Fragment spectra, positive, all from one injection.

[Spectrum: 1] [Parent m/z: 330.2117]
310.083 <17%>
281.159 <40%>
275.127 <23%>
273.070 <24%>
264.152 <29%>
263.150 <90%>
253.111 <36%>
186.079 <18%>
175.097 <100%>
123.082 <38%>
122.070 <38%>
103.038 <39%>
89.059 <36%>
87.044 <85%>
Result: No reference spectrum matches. No confident formula. By mass alone: 103.038 C4H7O3+, 89.059 C4H9O2+, 87.044 C4H7O2+. Often a marker: 89.059 (polyethylene glycol unit); isomers are possible. Retention time: 136 s.

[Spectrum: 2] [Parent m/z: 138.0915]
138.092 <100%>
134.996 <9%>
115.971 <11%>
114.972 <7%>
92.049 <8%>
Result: Likely formula C8H11NO ([M+H]+, ion C8H12NO+). Retention time: 49 s.

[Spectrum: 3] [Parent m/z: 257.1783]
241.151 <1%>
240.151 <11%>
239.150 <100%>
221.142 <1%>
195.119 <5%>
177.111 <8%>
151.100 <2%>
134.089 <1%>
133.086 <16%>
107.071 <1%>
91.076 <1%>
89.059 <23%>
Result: [M+NH4]+ of C10H22O6; best candidate, uncertain: pentaethylene glycol, OCCOCCOCCOCCOCCO. The selected precursor is its M+1 isotope peak. Estimated probability 0.53. Retention time: 110 s.

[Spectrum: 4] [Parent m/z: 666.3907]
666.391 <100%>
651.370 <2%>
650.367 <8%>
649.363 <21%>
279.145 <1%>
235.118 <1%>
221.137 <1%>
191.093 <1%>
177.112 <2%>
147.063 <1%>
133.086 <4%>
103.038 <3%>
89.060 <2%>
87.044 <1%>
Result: Tentative composition C28H60NO16+. Estimated probability 0.53. Retention time: 184 s.
Peak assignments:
- 666.391 = precursor
- 649.363 = C28H57O16+ (NH3 lost)
- 279.145 = C12H23O7+
- 235.118 = C10H19O6+
- 177.112 = C8H17O4+
- 103.038 = C4H7O3+
- 89.060 = C4H9O2+

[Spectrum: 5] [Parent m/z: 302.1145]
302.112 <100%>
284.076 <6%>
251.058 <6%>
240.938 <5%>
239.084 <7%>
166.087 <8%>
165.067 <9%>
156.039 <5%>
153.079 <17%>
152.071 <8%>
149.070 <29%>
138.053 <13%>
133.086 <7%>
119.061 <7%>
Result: Tentative composition C15H16N3O4+. This scan alone may not settle the call. Retention time: 165 s.

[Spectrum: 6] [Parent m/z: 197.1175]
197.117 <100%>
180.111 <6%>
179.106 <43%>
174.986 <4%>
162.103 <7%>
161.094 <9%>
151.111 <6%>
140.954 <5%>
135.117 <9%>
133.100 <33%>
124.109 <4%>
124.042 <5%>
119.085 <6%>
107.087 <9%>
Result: Likely formula C11H16O3 ([M+H]+, ion C11H17O3+). Estimated probability 0.82. Retention time: 176 s.
Peak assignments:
- 197.117 = precursor
- 179.106 = C11H15O2+ (H2O lost)
- 162.103 = C11H14O+•
- 151.111 = C10H15O+ (CH2O2 lost)
- 135.117 = C10H15+ (CH2O3 lost)
- 119.085 = C9H11+ (C2H6O3 lost)
Structure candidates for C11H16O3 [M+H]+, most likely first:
- 0.24 Loliolide, CC1(C)CC(O)CC2(C)OC(=O)C=C12
- 0.04 CC1(CO)CCCC2(C)OC(=O)C=C12 (in silico)
- 0.72 not listed

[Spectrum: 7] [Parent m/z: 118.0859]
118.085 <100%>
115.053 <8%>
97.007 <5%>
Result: Tentative composition C5H12NO2+. This scan alone may not settle the call. Retention time: 172 s.

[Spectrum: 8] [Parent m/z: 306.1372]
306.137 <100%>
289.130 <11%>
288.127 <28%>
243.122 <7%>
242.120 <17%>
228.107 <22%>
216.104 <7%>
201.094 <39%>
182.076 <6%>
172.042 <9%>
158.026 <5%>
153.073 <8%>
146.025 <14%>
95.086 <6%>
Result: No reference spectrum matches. No confident formula. Neutral losses: H2O to 288.127, CH2O2 + H2O to 242.120. By mass alone: 95.086 C7H11+. Retention time: 183 s.

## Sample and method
Organism or sample type: Homo sapiens
Mass spectrometer: maXis impact HD
Study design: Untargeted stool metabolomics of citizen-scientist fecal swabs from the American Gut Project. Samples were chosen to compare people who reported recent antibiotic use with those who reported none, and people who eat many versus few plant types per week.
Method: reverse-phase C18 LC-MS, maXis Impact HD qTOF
Extract: 90% ethanol-water
Material: stool (fecal swab)
Dataset: American Gut Phase 1 - Metabolomics
